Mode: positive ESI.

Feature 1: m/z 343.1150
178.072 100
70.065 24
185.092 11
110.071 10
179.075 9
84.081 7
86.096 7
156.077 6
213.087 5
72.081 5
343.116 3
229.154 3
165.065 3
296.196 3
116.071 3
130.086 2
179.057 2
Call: By mass alone: 86.096 C5H12N+, 84.081 C5H10N+, 70.065 C4H8N+. Commonly read as 70.065 (proline immonium), though other structures fit. RT = 88 s

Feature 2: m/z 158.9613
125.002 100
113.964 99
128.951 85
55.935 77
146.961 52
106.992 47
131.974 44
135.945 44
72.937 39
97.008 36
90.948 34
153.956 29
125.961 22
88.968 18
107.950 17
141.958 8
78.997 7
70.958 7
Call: Likely inorganic or metal-containing ion. (p = 0.80). RT = 88 s

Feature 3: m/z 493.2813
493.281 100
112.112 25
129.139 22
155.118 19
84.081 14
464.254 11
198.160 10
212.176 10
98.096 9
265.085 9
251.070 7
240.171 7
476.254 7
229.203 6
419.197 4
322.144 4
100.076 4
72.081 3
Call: [M+H]+ of C28H36N4O4; a weak lead is O=C1C2c3cc(ccc3OC2c2ccc(O)cc2)C2CC(O)=NCCCN1CCCCNCCCN2 or something close to it. Class: 2-arylbenzofuran flavonoids. (p = 0.52). RT = 88 s.
Peak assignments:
  m/z 72.081 C4H10N+
  m/z 84.081 C5H10N+
  m/z 98.096 C6H12N+
  m/z 100.076 C5H10NO+
  m/z 112.112 C7H14N+
  m/z 129.139 C7H17N2+
  m/z 155.118 C8H15N2O+
  m/z 198.160 C10H20N3O+
  m/z 212.176 C11H22N3O+
  m/z 229.203 C11H25N4O+
  m/z 240.171 C12H22N3O2+
  m/z 251.070 C16H11O3+
  m/z 265.085 C17H13O3+
  m/z 322.144 C20H20NO3+
  m/z 419.197 C25H27N2O4+ loss of C3H10N2
  m/z 464.254 C27H34N3O4+ loss of CH3N
  m/z 476.254 C28H34N3O4+ loss of NH3
  m/z 493.281 C28H37N4O4+ (precursor)
Possible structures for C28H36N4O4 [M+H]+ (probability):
  O=C1C2c3cc(ccc3OC2c2ccc(O)cc2)C2CC(O)=NCCCN1CCCCNCCCN2, p=36%
  O=C1CC2NCCCNCCCCN(CCCN1)C(=O)C1c3c(cccc32)OC1c1ccc(O)cc1, p=12%
  O=C1CC2NCCCNCCCCN(CCCN1)C(=O)C=Cc1ccc(O)c(c1)Oc1ccc2cc1, p=9%
  O=C1CC2NCCCCNCCCN(CCCN1)C(=O)C1c3cc2ccc3OC1c1ccc(O)cc1, p=6%
  none of these, p=37%

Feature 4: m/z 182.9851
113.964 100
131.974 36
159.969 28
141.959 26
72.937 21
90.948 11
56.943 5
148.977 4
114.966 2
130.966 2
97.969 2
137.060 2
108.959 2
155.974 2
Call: Likely inorganic or metal-containing ion. (p = 0.80). RT = 88 s

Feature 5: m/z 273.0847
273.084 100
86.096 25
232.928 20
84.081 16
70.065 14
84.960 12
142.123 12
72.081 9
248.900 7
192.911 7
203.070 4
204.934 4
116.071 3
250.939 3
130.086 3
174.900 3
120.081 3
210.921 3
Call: By mass alone: 120.081 C8H10N+, 116.071 C5H10NO2+, 86.096 C5H12N+, 84.081 C5H10N+, 72.081 C4H10N+, 70.065 C4H8N+. Commonly read as 86.096 (leucine or isoleucine immonium), 84.081 (lysine or pipecolate immonium), 70.065 (proline immonium), though other structures fit. RT = 88 s

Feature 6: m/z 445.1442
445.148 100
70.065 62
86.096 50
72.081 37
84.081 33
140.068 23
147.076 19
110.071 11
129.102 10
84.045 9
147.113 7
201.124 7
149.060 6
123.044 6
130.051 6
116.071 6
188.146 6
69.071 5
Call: By mass alone: 147.076 C5H11N2O3+, 130.051 C5H8NO3+, 116.071 C5H10NO2+, 86.096 C5H12N+, 84.081 C5H10N+, 84.045 C4H6NO+, 72.081 C4H10N+, 70.065 C4H8N+, 69.071 C5H9+. Commonly read as 86.096 (leucine or isoleucine immonium), 84.081 (lysine or pipecolate immonium), 70.065 (proline immonium), though other structures fit. RT = 89 s

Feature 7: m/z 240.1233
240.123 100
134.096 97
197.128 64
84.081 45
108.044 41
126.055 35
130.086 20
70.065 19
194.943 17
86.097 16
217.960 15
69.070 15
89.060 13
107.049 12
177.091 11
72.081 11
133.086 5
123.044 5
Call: C12H18NO4+; most likely C12H17NO4 as [M+H]+. No structure assigned. This scan alone may not settle the call. (p = 0.83). RT = 89 s.
Peak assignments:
  m/z 69.070 C5H9+
  m/z 70.065 C4H8N+
  m/z 72.081 C4H10N+
  m/z 84.081 C5H10N+
  m/z 86.097 C5H12N+
  m/z 89.060 C4H9O2+
  m/z 107.049 C7H7O+
  m/z 108.044 C6H6NO+
  m/z 123.044 C7H7O2+
  m/z 126.055 C6H8NO2+
  m/z 130.086 C6H12NO2+
  m/z 133.086 C6H13O3+
  m/z 134.096 C9H12N+
  m/z 177.091 C11H13O2+ loss of CH5NO2
  m/z 240.123 C12H18NO4+ (precursor)

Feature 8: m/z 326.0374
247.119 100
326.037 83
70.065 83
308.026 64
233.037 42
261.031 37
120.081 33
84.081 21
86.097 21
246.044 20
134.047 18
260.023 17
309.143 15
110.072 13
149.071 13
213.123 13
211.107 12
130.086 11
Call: Composition C11H12N5O3S2+; not identified further. (p = 0.96). RT = 89 s.
Peak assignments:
  m/z 70.065 C4H8N+
  m/z 110.072 C5H8N3+
  m/z 120.081 C8H10N+
  m/z 149.071 C8H9N2O+
  m/z 246.044 C10H8N5OS+ loss of CH4O2S
  m/z 260.023 C10H6N5O2S+ loss of CH6OS
  m/z 261.031 C10H7N5O2S+•
  m/z 308.026 C11H10N5O2S2+ loss of H2O
  m/z 326.037 C11H12N5O3S2+ (precursor)

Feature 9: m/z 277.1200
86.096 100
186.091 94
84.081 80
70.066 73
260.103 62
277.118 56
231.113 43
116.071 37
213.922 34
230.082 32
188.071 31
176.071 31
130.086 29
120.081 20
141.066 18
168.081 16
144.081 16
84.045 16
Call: C14H17N2O4+; most likely C14H16N2O4 as [M+H]+. No structure assigned. (p = 0.77). RT = 89 s.
Peak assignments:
  m/z 70.066 C4H8N+
  m/z 84.045 C4H6NO+
  m/z 84.081 C5H10N+
  m/z 86.096 C5H12N+
  m/z 116.071 C5H10NO2+
  m/z 120.081 C8H10N+
  m/z 130.086 C6H12NO2+
  m/z 141.066 C6H9N2O2+
  m/z 144.081 C10H10N+
  m/z 168.081 C12H10N+
  m/z 176.071 C10H10NO2+
  m/z 186.091 C12H12NO+ loss of C2H5NO3
  m/z 188.071 C11H10NO2+ loss of C3H7NO2
  m/z 230.082 C13H12NO3+ loss of CH5NO
  m/z 231.113 C13H15N2O2+ loss of CH2O2
  m/z 277.118 C14H17N2O4+ (precursor)

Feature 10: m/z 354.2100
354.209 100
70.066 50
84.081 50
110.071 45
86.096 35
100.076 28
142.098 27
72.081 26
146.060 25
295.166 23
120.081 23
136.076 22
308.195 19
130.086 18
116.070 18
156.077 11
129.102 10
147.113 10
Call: Ion formula probably C14H29N5NaO4+. Another ion of the same compound would help confirm this. (p = 0.69). RT = 90 s.
Peak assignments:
  m/z 70.066 C4H8N+
  m/z 72.081 C4H10N+
  m/z 84.081 C5H10N+
  m/z 86.096 C5H12N+
  m/z 100.076 C5H10NO+
  m/z 110.071 C5H8N3+
  m/z 116.070 C5H10NO2+
  m/z 120.081 C8H10N+
  m/z 129.102 C6H13N2O+
  m/z 130.086 C6H12NO2+
  m/z 136.076 C8H10NO+
  m/z 142.098 C6H12N3O+
  m/z 146.060 C9H8NO+
  m/z 147.113 C6H15N2O2+
  m/z 156.077 C6H10N3O2+
  m/z 354.209 C14H29N5NaO4+ (precursor)

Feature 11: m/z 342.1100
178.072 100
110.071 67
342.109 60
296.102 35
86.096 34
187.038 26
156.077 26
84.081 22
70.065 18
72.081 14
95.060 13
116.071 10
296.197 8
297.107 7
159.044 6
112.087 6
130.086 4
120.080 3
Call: C17H16N3O5+; most likely C17H15N3O5 as [M+H]+. No structure assigned. (p = 0.73). RT = 90 s.
Peak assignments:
  m/z 70.065 C4H8N+
  m/z 84.081 C5H10N+
  m/z 95.060 C5H7N2+
  m/z 110.071 C5H8N3+
  m/z 112.087 C5H10N3+
  m/z 116.071 C5H10NO2+
  m/z 156.077 C6H10N3O2+
  m/z 159.044 C10H7O2+
  m/z 187.038 C11H7O3+
  m/z 296.102 C16H14N3O3+ loss of CH2O2
  m/z 342.109 C17H16N3O5+ (precursor)

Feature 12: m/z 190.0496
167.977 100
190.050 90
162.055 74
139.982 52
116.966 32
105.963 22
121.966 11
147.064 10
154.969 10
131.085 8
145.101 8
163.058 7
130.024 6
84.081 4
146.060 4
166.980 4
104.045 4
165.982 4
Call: Composition C10H8NO3+; not identified further. Much of the strong signal is not assigned to this ion. RT = 91 s

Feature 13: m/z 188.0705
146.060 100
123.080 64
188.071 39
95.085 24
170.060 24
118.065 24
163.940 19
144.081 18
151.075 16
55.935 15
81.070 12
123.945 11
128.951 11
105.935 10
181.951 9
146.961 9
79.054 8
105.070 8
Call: Composition C11H10NO2+; not identified further. RT = 92 s

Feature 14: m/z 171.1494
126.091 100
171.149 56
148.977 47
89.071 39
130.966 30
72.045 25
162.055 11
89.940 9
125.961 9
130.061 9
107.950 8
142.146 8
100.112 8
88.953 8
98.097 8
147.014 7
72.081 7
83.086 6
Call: C9H19N2O+; most likely C9H18N2O as [M+H]+. No structure assigned. This scan alone may not settle the call. (p = 0.87). RT = 93 s.
Peak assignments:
  m/z 72.045 C3H6NO+ loss of C6H13N
  m/z 72.081 C4H10N+ loss of C5H9NO
  m/z 83.086 C6H11+ loss of C3H8N2O
  m/z 89.071 C3H9N2O+ loss of C6H10
  m/z 98.097 C6H12N+ loss of C3H7NO
  m/z 100.112 C6H14N+ loss of C3H5NO
  m/z 126.091 C7H12NO+ loss of C2H7N
  m/z 171.149 C9H19N2O+ (precursor)

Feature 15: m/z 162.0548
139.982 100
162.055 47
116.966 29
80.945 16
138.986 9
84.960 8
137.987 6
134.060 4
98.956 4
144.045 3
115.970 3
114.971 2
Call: Composition C9H8NO2+; not identified further. Possibly formed in the source. Much of the strong signal is not assigned to this ion. RT = 93 s

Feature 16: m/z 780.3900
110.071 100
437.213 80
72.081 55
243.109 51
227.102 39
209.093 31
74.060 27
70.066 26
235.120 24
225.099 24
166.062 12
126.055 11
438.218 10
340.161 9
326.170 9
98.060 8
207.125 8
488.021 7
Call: Ion formula probably C34H54N9O12+. (p = 0.69). RT = 94 s.
Peak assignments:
  m/z 70.066 C4H8N+
  m/z 72.081 C4H10N+
  m/z 74.060 C3H8NO+
  m/z 98.060 C5H8NO+
  m/z 110.071 C5H8N3+
  m/z 126.055 C6H8NO2+
  m/z 166.062 C7H8N3O2+
  m/z 207.125 C10H15N4O+
  m/z 209.093 C10H13N2O3+
  m/z 235.120 C11H15N4O2+
Possible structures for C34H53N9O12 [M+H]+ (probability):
  CC(=O)NC(C(=O)NC(C(=O)NC(C(=O)N1CCCC1C(=O)N1CCCC1C(=O)NC(Cc1cnc[nH]1)C(=O)NC(CO)C(=O)O)C(C)C)C(C)O)C(C)O (in silico), p=16%
  none of these, p=84%

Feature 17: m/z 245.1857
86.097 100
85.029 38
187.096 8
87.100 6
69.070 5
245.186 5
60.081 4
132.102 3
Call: [M+H]+ of C12H24N2O3; a weak lead is Leucylleucine, CC(C)CC(N)C(=O)NC(CC(C)C)C(=O)O or something close to it. Class: Carboxylic acids and derivatives. (p = 0.56). RT = 95 s.
Peak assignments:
  m/z 60.081 C3H10N+
  m/z 69.070 C5H9+
  m/z 85.029 C4H5O2+
  m/z 86.097 C5H12N+
  m/z 245.186 C12H25N2O3+ (precursor)
Possible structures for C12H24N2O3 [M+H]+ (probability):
  Leucylleucine, CC(C)CC(N)C(=O)NC(CC(C)C)C(=O)O, p=56%
  H-Leu-Ile-OH, CCC(C)C(NC(=O)C(N)CC(C)C)C(=O)O, p=5%
  H-Ile-Leu-OH, CCC(C)C(N)C(=O)NC(CC(C)C)C(=O)O, p=4%
  Isoleucylisoleucine, CCC(C)C(N)C(=O)NC(C(=O)O)C(C)CC, p=3%
  none of these, p=32%

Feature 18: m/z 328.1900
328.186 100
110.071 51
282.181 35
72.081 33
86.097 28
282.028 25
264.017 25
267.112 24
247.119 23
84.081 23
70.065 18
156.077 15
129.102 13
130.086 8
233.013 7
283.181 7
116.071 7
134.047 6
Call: By mass alone: 116.071 C5H10NO2+, 86.097 C5H12N+, 84.081 C5H10N+, 72.081 C4H10N+, 70.065 C4H8N+. Commonly read as 86.097 (leucine or isoleucine immonium), 84.081 (lysine or pipecolate immonium), 70.065 (proline immonium), though other structures fit. RT = 95 s

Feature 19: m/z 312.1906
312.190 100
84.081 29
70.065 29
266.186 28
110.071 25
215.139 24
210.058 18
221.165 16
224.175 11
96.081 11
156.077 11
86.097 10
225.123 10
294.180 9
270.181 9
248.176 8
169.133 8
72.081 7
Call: C15H26N3O4+; most likely C15H25N3O4 as [M+H]+. No structure assigned. This scan alone may not settle the call. (p = 0.76). RT = 96 s.
Peak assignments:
  m/z 70.065 C4H8N+
  m/z 72.081 C4H10N+
  m/z 84.081 C5H10N+
  m/z 86.097 C5H12N+
  m/z 96.081 C6H10N+
  m/z 110.071 C5H8N3+
  m/z 156.077 C6H10N3O2+
  m/z 169.133 C9H17N2O+
  m/z 215.139 C10H19N2O3+ loss of C5H7NO
  m/z 221.165 C13H21N2O+ loss of C2H5NO3
  m/z 224.175 C12H22N3O+ loss of C3H4O3
  m/z 225.123 C11H17N2O3+ loss of C4H9NO
  m/z 248.176 C14H22N3O+ loss of CH2O2 + H2O
  m/z 266.186 C14H24N3O2+ loss of CH2O2
  m/z 270.181 C13H24N3O3+ loss of C2H2O
  m/z 294.180 C15H24N3O3+ loss of H2O
  m/z 312.190 C15H26N3O4+ (precursor)
Possible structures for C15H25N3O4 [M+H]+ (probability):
  CCCCCC1OC(O)CC1n1cnc(CC(N)C(=O)O)c1, p=14%
  none of these, p=86%

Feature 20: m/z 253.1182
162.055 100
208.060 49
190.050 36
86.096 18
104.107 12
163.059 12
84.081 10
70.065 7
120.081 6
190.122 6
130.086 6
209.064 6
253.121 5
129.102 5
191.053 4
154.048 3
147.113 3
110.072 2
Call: C12H17N2O4+; most likely C12H13NO4 as [M+NH4]+. No structure assigned. (p = 0.86). RT = 97 s.
Peak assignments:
  m/z 70.065 C4H8N+
  m/z 84.081 C5H10N+
  m/z 86.096 C5H12N+
  m/z 120.081 C8H10N+
  m/z 129.102 C6H13N2O+
  m/z 130.086 C6H12NO2+
  m/z 162.055 C9H8NO2+ loss of C3H9NO2
  m/z 190.050 C10H8NO3+ loss of C2H9NO
  m/z 208.060 C10H10NO4+ loss of C2H7N
  m/z 253.121 C12H17N2O4+ (precursor)

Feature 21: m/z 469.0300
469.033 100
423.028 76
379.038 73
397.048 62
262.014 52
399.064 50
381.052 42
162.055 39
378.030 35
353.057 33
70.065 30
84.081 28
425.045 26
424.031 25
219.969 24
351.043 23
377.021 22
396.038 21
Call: By mass alone: 84.081 C5H10N+, 70.065 C4H8N+. Commonly read as 84.081 (lysine or pipecolate immonium), 70.065 (proline immonium), though other structures fit. Ranked ion formulas (unconfirmed): C19H12F3N2O7S+, score 0.17. RT = 97 s

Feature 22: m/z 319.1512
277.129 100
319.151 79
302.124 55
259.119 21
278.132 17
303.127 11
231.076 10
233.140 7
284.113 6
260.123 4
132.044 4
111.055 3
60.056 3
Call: Ion formula probably C14H19N6O3+. (p = 0.77). RT = 98 s.
Peak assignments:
  m/z 231.076 C12H11N2O3+ loss of C2H8N4
  m/z 233.140 C12H17N4O+ loss of C2H2N2O2
  m/z 259.119 C13H15N4O2+ loss of CH4N2O
  m/z 277.129 C13H17N4O3+ loss of CH2N2
  m/z 284.113 C14H14N5O2+ loss of H2O + NH3
  m/z 302.124 C14H16N5O3+ loss of NH3
  m/z 319.151 C14H19N6O3+ (precursor)

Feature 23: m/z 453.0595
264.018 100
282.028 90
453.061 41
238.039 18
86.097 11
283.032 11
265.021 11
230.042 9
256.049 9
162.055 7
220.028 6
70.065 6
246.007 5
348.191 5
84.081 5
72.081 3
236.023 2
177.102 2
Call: By mass alone: 86.097 C5H12N+, 70.065 C4H8N+. Ranked ion formulas (unconfirmed): C18H17N2O10S+, score 0.21. RT = 99 s

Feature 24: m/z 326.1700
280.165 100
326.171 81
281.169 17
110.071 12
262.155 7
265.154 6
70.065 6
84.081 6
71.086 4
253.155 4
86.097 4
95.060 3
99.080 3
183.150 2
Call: C15H24N3O5+; most likely C15H23N3O5 as [M+H]+. No structure assigned. Class: Carboxylic acids and derivatives. (p = 0.81). RT = 100 s.
Peak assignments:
  m/z 70.065 C4H8N+
  m/z 84.081 C5H10N+
  m/z 110.071 C5H8N3+
  m/z 262.155 C14H20N3O2+ loss of CH2O2 + H2O
  m/z 265.154 C14H21N2O3+ loss of CH3NO2
  m/z 280.165 C14H22N3O3+ loss of CH2O2
  m/z 326.171 C15H24N3O5+ (precursor)
Possible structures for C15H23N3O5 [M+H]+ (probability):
  O=C(O)CCCCCCCC(=O)NC(Cc1cnc[nH]1)C(=O)O (in silico), p=20%
  none of these, p=80%

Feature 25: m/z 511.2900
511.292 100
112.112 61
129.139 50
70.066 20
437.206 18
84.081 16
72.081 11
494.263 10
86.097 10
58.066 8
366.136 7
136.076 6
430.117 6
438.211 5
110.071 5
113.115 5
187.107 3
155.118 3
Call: Ion formula probably C28H39N4O5+. (p = 0.66). RT = 100 s.
Peak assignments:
  m/z 58.066 C3H8N+
  m/z 70.066 C4H8N+
  m/z 72.081 C4H10N+
  m/z 84.081 C5H10N+
  m/z 86.097 C5H12N+
  m/z 110.071 C5H8N3+
  m/z 112.112 C7H14N+
  m/z 129.139 C7H17N2+
  m/z 136.076 C8H10NO+
  m/z 155.118 C8H15N2O+
  m/z 187.107 C8H15N2O3+
  m/z 366.136 C21H20NO5+
  m/z 437.206 C25H29N2O5+ loss of C3H10N2
  m/z 494.263 C28H36N3O5+ loss of NH3
  m/z 511.292 C28H39N4O5+ (precursor)

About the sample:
Source: Mus musculus
MS platform: Q Exactive
Preparation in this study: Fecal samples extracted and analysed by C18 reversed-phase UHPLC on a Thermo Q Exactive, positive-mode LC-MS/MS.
Material: feces
Medium: regular chow diet
Latitude and longitude as deposited: 42.06 N, 87.67 W
Strain: C57BL/6N
Time: day 4 of sleep disruption
Treatment: control (no sleep disruption)
Method: C18 RP UHPLC, Q Exactive, positive mode
Data set: ONR MouseStudy
